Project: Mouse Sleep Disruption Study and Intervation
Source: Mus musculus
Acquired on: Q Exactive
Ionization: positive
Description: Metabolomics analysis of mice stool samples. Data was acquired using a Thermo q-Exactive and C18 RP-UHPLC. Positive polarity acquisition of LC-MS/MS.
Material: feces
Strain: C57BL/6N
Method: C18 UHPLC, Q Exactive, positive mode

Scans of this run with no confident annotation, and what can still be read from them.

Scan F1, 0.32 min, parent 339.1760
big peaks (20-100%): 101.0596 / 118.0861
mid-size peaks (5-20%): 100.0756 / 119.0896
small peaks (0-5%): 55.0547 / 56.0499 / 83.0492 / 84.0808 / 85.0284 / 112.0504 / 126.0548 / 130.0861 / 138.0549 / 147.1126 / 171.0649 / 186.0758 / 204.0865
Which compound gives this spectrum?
Tentative formulas, best first: C13H27N2O8+ (score 0.44, explains 88%). By mass alone: 118.0861 C5H12NO2+.

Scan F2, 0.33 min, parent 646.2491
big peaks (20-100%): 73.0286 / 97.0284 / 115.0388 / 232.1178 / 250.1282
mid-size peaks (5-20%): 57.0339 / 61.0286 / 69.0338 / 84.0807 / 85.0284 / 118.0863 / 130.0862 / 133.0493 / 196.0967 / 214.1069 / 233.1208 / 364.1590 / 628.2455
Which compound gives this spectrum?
Tentative formulas, best first: C32H40NO13+ (score 0.35, explains 97%). By mass alone: 118.0863 C5H12NO2+, 115.0388 C5H7O3+, 85.0284 C4H5O2+, 84.0807 C5H10N+, 73.0286 C3H5O2+, 69.0338 C4H5O+, 61.0286 C2H5O2+, 57.0339 C3H5O+.

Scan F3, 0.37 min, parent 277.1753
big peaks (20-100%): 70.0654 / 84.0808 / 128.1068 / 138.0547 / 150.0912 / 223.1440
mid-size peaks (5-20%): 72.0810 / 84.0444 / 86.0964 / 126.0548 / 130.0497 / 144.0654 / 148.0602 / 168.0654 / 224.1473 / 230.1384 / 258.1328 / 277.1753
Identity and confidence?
Ion C12H25N2O5+, likely [M+H]+ of C12H24N2O5; structure open. Confidence 0.80.
Candidates for C12H24N2O5 [M+H]+, with the chance of each: CC(=O)NCCCCCNCC(=O)C(O)C(O)CO (in silico): 12% | none of these: 88%
Peak formulas, by exact mass: 70.0654 = C4H8N+ | 72.0810 = C4H10N+ | 84.0444 = C4H6NO+ (loss of C8H19NO4) | 84.0808 = C5H10N+ (loss of C7H15NO5) | 86.0964 = C5H12N+ (loss of C7H13NO5) | 126.0548 = C6H8NO2+ (loss of C6H17NO3) | 128.1068 = C7H14NO+ (loss of C5H11NO4) | 130.0497 = C5H8NO3+ (loss of C7H17NO2) | 138.0547 = C7H8NO2+ (loss of C5H17NO3) | 144.0654 = C6H10NO3+ (loss of C6H15NO2) | 148.0602 = C5H10NO4+ (loss of C7H15NO) | 150.0912 = C9H12NO+ (loss of C3H13NO4) | 223.1440 = C12H19N2O2+ (loss of 3 H2O) | 230.1384 = C11H20NO4+ (loss of CH5NO) | 277.1753 = C12H25N2O5+ (precursor)

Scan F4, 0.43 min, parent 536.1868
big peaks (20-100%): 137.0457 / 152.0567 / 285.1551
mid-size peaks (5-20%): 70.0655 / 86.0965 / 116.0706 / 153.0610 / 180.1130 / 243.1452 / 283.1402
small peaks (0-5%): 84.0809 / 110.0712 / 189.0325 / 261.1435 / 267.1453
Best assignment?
By mass alone: 116.0706 C5H10NO2+, 86.0965 C5H12N+, 70.0655 C4H8N+.

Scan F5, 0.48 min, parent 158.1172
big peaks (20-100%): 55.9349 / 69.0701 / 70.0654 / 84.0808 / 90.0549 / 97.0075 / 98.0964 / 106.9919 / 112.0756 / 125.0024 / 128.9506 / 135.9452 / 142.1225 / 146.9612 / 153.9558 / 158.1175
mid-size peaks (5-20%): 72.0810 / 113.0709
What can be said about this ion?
Tentative composition C8H16NO2+. Some main peaks are unassigned, so the spectrum may be mixed.

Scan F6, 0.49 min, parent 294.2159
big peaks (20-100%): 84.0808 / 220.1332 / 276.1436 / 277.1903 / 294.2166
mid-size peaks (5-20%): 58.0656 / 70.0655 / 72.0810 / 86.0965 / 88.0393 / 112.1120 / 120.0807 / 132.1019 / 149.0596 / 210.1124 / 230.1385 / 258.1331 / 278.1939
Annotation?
Neutral losses: NH3 to 277.1903. By mass alone: 120.0807 C8H10N+, 112.1120 C7H14N+, 88.0393 C3H6NO2+, 86.0965 C5H12N+, 84.0808 C5H10N+, 72.0810 C4H10N+, 70.0655 C4H8N+, 58.0656 C3H8N+. Possible markers: 120.0807 (phenylalanine immonium), 86.0965 (leucine or isoleucine immonium), 84.0808 (lysine or pipecolate immonium).

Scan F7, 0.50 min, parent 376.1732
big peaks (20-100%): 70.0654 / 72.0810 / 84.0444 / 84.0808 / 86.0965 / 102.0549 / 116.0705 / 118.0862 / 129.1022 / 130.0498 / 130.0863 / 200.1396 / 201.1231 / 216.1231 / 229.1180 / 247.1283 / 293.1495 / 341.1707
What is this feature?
By mass alone: 130.0498 C5H8NO3+, 118.0862 C5H12NO2+, 116.0705 C5H10NO2+, 102.0549 C4H8NO2+, 86.0965 C5H12N+, 84.0808 C5H10N+, 84.0444 C4H6NO+, 72.0810 C4H10N+, 70.0654 C4H8N+. Possible markers: 86.0965 (leucine or isoleucine immonium), 84.0808 (lysine or pipecolate immonium), 84.0444 (glutamate or glutamine fragment).

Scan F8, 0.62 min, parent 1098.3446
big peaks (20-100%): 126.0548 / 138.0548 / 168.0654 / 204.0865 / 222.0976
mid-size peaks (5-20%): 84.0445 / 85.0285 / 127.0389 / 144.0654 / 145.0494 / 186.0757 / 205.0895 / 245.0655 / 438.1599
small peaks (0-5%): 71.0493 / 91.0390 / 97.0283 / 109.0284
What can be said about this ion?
By mass alone: 144.0654 C6H10NO3+, 85.0285 C4H5O2+, 84.0445 C4H6NO+.

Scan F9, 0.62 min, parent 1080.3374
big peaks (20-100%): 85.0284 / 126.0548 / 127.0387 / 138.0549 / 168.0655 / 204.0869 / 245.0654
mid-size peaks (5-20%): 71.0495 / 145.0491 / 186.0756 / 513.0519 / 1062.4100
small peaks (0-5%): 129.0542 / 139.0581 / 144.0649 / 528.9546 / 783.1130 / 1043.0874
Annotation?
By mass alone: 85.0284 C4H5O2+, 71.0495 C4H7O+.

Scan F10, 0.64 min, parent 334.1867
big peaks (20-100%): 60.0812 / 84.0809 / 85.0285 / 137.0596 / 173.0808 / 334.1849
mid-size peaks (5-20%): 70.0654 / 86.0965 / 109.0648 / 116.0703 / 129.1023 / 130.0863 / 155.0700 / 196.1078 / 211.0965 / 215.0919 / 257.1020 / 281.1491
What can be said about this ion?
Probably CAR 8:1;O3, C15H27NO7, as [M+H]+. Confidence 0.83.
Peak formulas, by exact mass: 60.0812 = C3H10N+ | 70.0654 = C4H8N+ | 84.0809 = C5H10N+ | 85.0285 = C4H5O2+ | 86.0965 = C5H12N+ | 109.0648 = C7H9O+ | 116.0703 = C5H10NO2+ | 130.0863 = C6H12NO2+ | 137.0596 = C8H9O2+ (loss of C7H19NO5) | 155.0700 = C8H11O3+ (loss of C7H17NO4) | 173.0808 = C8H13O4+ (loss of C7H15NO3) | 215.0919 = C10H15O5+ (loss of C5H13NO2) | 257.1020 = C12H17O6+ (loss of C3H11NO) | 334.1849 = C15H28NO7+ (precursor)

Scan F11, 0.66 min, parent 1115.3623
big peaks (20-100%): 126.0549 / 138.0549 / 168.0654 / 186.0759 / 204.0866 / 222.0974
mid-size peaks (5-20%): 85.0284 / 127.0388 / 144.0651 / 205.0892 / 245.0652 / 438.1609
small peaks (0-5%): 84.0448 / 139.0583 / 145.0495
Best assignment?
By mass alone: 144.0651 C6H10NO3+, 85.0284 C4H5O2+.

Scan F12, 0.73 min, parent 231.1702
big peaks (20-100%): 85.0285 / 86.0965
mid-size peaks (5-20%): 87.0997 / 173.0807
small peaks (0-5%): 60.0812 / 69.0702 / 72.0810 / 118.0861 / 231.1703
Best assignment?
Ion C11H23N2O3+, likely [M+H]+ of C11H22N2O3; structure open. Class: Carboxylic acids and derivatives. Confidence 0.95.
Candidates for C11H22N2O3 [M+H]+, with the chance of each: H-Ile-Val-OH, CCC(C)C(N)C(=O)NC(C(=O)O)C(C)C: 11% | Leucylvaline, CC(C)CC(N)C(=O)NC(C(=O)O)C(C)C: 5% | none of these: 84%
Peak formulas, by exact mass: 69.0702 = C5H9+ (loss of C6H14N2O3) | 85.0285 = C4H5O2+ (loss of C7H18N2O) | 86.0965 = C5H12N+ (loss of C6H11NO3) | 231.1703 = C11H23N2O3+ (precursor)

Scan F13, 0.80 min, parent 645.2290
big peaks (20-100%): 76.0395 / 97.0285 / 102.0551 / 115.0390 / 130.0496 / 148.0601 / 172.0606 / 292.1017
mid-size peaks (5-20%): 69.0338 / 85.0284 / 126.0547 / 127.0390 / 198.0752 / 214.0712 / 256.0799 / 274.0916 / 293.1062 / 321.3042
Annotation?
Tentative formulas, best first: C31H37N2O13+ (score 0.10, explains 97%). By mass alone: 130.0496 C5H8NO3+, 115.0390 C5H7O3+, 102.0551 C4H8NO2+, 85.0284 C4H5O2+, 76.0395 C2H6NO2+, 69.0338 C4H5O+.

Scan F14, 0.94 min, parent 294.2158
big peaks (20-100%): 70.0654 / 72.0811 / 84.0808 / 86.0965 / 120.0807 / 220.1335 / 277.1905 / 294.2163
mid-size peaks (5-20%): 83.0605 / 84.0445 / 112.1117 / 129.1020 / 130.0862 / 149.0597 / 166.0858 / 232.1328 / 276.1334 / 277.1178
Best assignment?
Tentative formulas, best first: C16H28N3O2+ (score 0.85, explains 80%). Under C16H28N3O2+: fragment formulas: 277.1905 C16H25N2O2+, 220.1335 C13H18NO2+, 166.0858 C9H12NO2+, 149.0597 C9H9O2+, 130.0862 C6H12NO2+, 129.1020 C6H13N2O+, 120.0807 C8H10N+, 112.1117 C7H14N+, 86.0965 C5H12N+, 84.0808 C5H10N+, 84.0445 C4H6NO+, 83.0605 C4H7N2+, 72.0811 C4H10N+, 70.0654 C4H8N+. Neutral losses: NH3 to 277.1905.

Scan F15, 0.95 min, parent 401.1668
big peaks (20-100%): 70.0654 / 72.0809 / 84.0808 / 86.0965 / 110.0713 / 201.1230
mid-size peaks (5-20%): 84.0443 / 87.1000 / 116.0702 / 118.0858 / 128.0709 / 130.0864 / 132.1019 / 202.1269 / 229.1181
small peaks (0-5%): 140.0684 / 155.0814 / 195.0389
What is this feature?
Tentative formulas, best first: C16H25N4O8+ (score 0.16, explains 94%). By mass alone: 130.0864 C6H12NO2+, 128.0709 C6H10NO2+, 118.0858 C5H12NO2+, 116.0702 C5H10NO2+, 86.0965 C5H12N+, 84.0808 C5H10N+, 84.0443 C4H6NO+, 72.0809 C4H10N+, 70.0654 C4H8N+. Possible markers: 86.0965 (leucine or isoleucine immonium), 84.0808 (lysine or pipecolate immonium), 70.0654 (proline immonium).

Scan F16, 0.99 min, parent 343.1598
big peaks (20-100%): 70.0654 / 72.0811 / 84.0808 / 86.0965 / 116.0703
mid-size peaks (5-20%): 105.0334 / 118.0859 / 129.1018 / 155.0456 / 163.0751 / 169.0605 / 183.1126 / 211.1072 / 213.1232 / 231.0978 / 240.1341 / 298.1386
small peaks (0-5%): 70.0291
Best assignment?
Neutral losses: CH3NO to 298.1386. By mass alone: 169.0605 C7H9N2O3+, 118.0859 C5H12NO2+, 116.0703 C5H10NO2+, 86.0965 C5H12N+, 84.0808 C5H10N+, 72.0811 C4H10N+, 70.0654 C4H8N+. Possible markers: 86.0965 (leucine or isoleucine immonium), 84.0808 (lysine or pipecolate immonium), 70.0654 (proline immonium).

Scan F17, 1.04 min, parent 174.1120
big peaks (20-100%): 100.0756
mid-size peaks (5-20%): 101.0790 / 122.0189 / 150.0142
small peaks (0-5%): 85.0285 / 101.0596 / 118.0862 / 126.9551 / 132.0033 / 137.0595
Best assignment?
Ion C8H16NO3+, likely [M+H]+ of C8H15NO3; structure open. Confidence 0.83.
Peak formulas, by exact mass: 85.0285 = C4H5O2+ (loss of C4H11NO) | 100.0756 = C5H10NO+ (loss of C3H6O2)

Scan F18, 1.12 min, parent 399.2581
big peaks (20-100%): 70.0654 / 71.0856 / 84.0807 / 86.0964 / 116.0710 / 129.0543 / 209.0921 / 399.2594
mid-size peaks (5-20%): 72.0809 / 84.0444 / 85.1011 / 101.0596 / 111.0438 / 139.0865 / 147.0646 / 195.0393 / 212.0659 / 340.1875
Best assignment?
By mass alone: 116.0710 C5H10NO2+, 86.0964 C5H12N+, 85.1011 C6H13+, 84.0807 C5H10N+, 84.0444 C4H6NO+, 72.0809 C4H10N+, 71.0856 C5H11+, 70.0654 C4H8N+. Possible markers: 86.0964 (leucine or isoleucine immonium), 84.0807 (lysine or pipecolate immonium), 70.0654 (proline immonium).

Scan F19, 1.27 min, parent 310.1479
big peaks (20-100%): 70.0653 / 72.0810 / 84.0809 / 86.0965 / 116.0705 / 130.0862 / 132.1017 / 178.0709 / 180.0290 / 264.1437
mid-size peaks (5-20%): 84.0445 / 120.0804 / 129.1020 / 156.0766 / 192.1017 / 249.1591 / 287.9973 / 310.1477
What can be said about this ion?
Tentative formulas, best first: C12H24NO8+ (score 0.84, explains 78%). If right, neutral C12H23NO8, [M+H]+. Under C12H24NO8+: assigned ions: 264.1437 C11H22NO6+, 192.1017 C11H14NO2+, 178.0709 C6H12NO5+, 132.1017 C6H14NO2+, 130.0862 C6H12NO2+, 120.0804 C8H10N+, 116.0705 C5H10NO2+, 86.0965 C5H12N+, 84.0809 C5H10N+, 84.0445 C4H6NO+, 72.0810 C4H10N+, 70.0653 C4H8N+. Neutral losses: CH2O2 to 264.1437.

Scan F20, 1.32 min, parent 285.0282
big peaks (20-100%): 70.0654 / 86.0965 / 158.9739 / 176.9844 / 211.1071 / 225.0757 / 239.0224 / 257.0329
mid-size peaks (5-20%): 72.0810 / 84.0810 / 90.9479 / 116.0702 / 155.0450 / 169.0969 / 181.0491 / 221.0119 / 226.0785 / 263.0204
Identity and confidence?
Neutral losses: CO to 257.0329, CH2O2 to 239.0224, CH2O2 + H2O to 221.0119. By mass alone: 155.0450 C6H7N2O3+, 84.0810 C5H10N+, 72.0810 C4H10N+, 70.0654 C4H8N+. Possible markers: 84.0810 (lysine or pipecolate immonium), 70.0654 (proline immonium).

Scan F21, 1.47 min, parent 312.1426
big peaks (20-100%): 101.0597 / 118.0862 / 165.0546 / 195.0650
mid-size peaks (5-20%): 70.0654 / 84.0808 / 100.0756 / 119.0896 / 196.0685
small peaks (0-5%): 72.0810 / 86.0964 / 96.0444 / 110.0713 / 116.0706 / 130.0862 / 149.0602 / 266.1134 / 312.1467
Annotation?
Tentative composition C15H22NO6+. Confidence 0.66.
Peak formulas, by exact mass: 70.0654 = C4H8N+ | 84.0808 = C5H10N+ | 86.0964 = C5H12N+ | 100.0756 = C5H10NO+ | 101.0597 = C5H9O2+ | 116.0706 = C5H10NO2+ (loss of C10H12O4) | 118.0862 = C5H12NO2+ (loss of C10H10O4) | 165.0546 = C9H9O3+ (loss of C6H13NO3) | 195.0650 = C10H11O4+ (loss of C5H11NO2) | 312.1467 = C15H22NO6+ (precursor)

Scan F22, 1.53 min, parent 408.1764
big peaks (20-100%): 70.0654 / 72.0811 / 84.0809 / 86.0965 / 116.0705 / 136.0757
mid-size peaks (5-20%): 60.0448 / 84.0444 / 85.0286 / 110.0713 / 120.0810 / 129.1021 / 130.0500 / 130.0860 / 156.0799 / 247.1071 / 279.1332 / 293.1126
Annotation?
[M+H]+ of C19H25N3O7; a weak lead is Tyr-Glu-Pro, NC(Cc1ccc(O)cc1)C(=O)NC(CCC(=O)O)C(=O)N1CCCC1C(=O)O or something close to it. Class: Carboxylic acids and derivatives. Confidence 0.52.
Candidates for C19H25N3O7 [M+H]+, with the chance of each: NC(CCC(=O)NC(Cc1ccc(O)cc1)C(=O)N1CCCC1C(=O)O)C(=O)O (in silico): 13% | Tyr-Glu-Pro, NC(Cc1ccc(O)cc1)C(=O)NC(CCC(=O)O)C(=O)N1CCCC1C(=O)O: 4% | none of these: 83%
Peak formulas, by exact mass: 60.0448 = C2H6NO+ | 70.0654 = C4H8N+ | 72.0811 = C4H10N+ | 84.0444 = C4H6NO+ | 84.0809 = C5H10N+ | 85.0286 = C4H5O2+ | 86.0965 = C5H12N+ | 110.0713 = C5H8N3+ | 116.0705 = C5H10NO2+ | 120.0810 = C8H10N+ | 129.1021 = C6H13N2O+ | 130.0500 = C5H8NO3+ | 130.0860 = C6H12NO2+ | 136.0757 = C8H10NO+ | 156.0799 = C11H10N+ | 247.1071 = C13H15N2O3+ (loss of C6H11NO4) | 279.1332 = C14H19N2O4+ (loss of C5H7NO3) | 293.1126 = C14H17N2O5+ (loss of C5H9NO2)

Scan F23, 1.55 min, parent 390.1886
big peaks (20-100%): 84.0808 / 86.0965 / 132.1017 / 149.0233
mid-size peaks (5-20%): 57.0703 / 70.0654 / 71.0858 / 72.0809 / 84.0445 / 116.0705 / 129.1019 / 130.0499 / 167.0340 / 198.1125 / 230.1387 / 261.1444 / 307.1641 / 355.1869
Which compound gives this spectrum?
[M+H]+ of C16H27N3O8; a weak lead is Leu-Glu-Glu, CC(C)CC(N)C(=O)NC(CCC(=O)O)C(=O)NC(CCC(=O)O)C(=O)O or something close to it. Confidence 0.51.
Candidates for C16H27N3O8 [M+H]+, with the chance of each: Leu-Glu-Glu, CC(C)CC(N)C(=O)NC(CCC(=O)O)C(=O)NC(CCC(=O)O)C(=O)O: 10% | Glu-Leu-Glu, CC(C)CC(NC(=O)C(N)CCC(=O)O)C(=O)NC(CCC(=O)O)C(=O)O: 3% | Ile-Glu-Glu, CCC(C)C(N)C(=O)NC(CCC(=O)O)C(=O)NC(CCC(=O)O)C(=O)O: 3% | none of these: 84%
Peak formulas, by exact mass: 57.0703 = C4H9+ | 70.0654 = C4H8N+ | 71.0858 = C5H11+ | 72.0809 = C4H10N+ | 84.0445 = C4H6NO+ | 84.0808 = C5H10N+ | 86.0965 = C5H12N+ | 116.0705 = C5H10NO2+ | 129.1019 = C6H13N2O+ | 130.0499 = C5H8NO3+ | 132.1017 = C6H14NO2+ | 149.0233 = C8H5O3+ | 167.0340 = C8H7O4+ | 198.1125 = C10H16NO3+ (loss of C6H12N2O5) | 230.1387 = C11H20NO4+ (loss of C5H8N2O4) | 261.1444 = C11H21N2O5+ (loss of C5H7NO3)

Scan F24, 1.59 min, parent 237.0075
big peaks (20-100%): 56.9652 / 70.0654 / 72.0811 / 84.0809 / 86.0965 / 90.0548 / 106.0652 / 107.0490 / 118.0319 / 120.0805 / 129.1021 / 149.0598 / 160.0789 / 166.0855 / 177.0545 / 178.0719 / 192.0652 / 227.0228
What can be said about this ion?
Unknown.

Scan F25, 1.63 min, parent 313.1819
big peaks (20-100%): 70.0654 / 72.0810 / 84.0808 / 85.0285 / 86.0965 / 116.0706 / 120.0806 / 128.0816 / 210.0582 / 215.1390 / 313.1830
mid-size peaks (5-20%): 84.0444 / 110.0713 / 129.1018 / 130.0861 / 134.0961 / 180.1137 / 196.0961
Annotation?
By mass alone: 128.0816 C5H10N3O+, 86.0965 C5H12N+, 85.0285 C4H5O2+, 84.0808 C5H10N+, 84.0444 C4H6NO+, 72.0810 C4H10N+, 70.0654 C4H8N+. Possible markers: 86.0965 (leucine or isoleucine immonium), 84.0808 (lysine or pipecolate immonium), 70.0654 (proline immonium).
